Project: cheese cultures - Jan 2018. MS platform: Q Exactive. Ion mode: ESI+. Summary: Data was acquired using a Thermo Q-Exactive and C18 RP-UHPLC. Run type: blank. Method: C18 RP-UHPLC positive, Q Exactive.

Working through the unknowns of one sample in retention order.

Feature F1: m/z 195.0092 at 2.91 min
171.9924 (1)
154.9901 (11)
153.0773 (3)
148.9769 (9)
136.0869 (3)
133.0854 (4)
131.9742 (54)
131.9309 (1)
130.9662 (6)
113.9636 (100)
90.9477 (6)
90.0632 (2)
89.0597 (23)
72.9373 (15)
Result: Likely inorganic or metal-containing ion.

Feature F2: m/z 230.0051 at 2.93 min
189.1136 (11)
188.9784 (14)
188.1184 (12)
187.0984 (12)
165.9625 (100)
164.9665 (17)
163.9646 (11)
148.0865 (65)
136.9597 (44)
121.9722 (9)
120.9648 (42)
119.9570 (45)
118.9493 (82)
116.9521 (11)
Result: Likely inorganic or metal-containing ion.

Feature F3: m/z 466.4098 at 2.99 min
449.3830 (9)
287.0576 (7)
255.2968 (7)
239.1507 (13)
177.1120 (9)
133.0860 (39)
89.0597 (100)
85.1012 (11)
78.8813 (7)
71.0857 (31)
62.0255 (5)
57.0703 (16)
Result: [M+NH4]+ of C25H52O6; a weak lead is CCCCCCCCCCCCCCCOCCOCCOCCOCCOCCO or something close to it. Class: Organooxygen compounds.
Annotated peaks: m/z 57.0703 C4H9+; m/z 71.0857 C5H11+; m/z 85.1012 C6H13+; m/z 449.3830 C25H53O6+ loss of NH3
Structure candidates for C25H52O6 [M+NH4]+, most likely first: CCCCCCCCCCCCCCCOCCOCCOCCOCCOCCO 0.57; other 0.43

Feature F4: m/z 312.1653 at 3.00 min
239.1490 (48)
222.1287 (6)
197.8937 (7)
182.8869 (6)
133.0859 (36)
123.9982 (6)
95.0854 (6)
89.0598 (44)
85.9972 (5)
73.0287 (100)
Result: C12H26NO8+; most likely C12H22O8 as [M+NH4]+. No structure assigned.
Annotated peaks: m/z 73.0287 C3H5O2+; m/z 89.0598 C4H9O2+; m/z 95.0854 C7H11+; m/z 133.0859 C6H13O3+ loss of C6H13NO5; m/z 239.1490 C10H23O6+ loss of C2H3NO2
Structure candidates for C12H22O8 [M+NH4]+, most likely first: O=COCCOCCOCCOCCOCCOC=O (in silico) 0.16; O=C(O)CCOCCOCCOCCOCCC(=O)O 0.05; other 0.79

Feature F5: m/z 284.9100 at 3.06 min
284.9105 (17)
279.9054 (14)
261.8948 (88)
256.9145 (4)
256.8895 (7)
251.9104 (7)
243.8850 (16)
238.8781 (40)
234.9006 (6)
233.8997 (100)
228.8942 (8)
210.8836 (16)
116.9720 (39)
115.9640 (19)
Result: Likely inorganic or metal-containing ion.

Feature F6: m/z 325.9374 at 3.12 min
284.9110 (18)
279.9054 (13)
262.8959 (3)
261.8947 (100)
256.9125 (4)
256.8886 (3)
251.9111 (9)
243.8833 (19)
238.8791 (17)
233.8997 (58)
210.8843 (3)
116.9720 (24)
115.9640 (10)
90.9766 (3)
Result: Likely inorganic or metal-containing ion.

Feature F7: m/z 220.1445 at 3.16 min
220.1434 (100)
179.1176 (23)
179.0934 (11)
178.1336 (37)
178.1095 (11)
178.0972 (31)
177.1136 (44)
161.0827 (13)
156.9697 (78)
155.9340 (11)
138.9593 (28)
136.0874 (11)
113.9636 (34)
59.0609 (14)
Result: Losses from the precursor: C2H2O to 178.1336, C3H6 to 178.0972. No formula scored well. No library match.

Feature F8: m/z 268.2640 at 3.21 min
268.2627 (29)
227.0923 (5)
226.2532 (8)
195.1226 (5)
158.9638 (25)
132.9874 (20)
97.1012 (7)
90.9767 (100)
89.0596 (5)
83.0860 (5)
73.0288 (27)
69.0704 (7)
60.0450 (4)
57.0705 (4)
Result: Best ion formula, uncertain: C17H34NO+. This spectrum alone may not be enough to confirm it. Much of the strong signal is not assigned to this ion.

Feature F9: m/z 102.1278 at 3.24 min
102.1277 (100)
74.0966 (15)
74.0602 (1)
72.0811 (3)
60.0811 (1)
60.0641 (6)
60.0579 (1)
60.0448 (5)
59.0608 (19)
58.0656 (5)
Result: Composition C6H16N+; not identified further.

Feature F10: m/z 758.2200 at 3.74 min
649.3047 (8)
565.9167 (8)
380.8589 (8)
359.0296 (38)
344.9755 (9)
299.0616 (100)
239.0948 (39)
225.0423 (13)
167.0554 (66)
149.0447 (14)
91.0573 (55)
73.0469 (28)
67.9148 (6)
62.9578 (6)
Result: Likely siloxane background ion.

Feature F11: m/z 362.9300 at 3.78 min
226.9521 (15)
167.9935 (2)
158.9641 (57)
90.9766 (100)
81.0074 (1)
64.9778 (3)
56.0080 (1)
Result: Probably not a sample metabolite as such: salt cluster ion, C2H9O10SNa6+.

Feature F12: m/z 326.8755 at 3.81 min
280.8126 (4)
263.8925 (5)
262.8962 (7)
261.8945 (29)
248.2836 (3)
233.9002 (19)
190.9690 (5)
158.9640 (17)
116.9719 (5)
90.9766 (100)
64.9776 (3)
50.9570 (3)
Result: Likely inorganic or metal-containing ion.

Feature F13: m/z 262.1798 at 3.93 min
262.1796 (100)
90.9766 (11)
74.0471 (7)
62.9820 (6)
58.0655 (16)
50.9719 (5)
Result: Best ion formula, uncertain: C16H24NO2+.

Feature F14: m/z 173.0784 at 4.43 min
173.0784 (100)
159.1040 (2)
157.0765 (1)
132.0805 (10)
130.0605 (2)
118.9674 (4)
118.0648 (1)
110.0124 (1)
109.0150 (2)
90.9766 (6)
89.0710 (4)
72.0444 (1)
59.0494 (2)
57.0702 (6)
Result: Best ion formula, uncertain: C6H14NaO4+.

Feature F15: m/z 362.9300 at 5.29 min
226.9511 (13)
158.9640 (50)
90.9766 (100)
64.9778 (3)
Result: Probably not a sample metabolite as such: salt cluster ion, C2H9O10SNa6+.
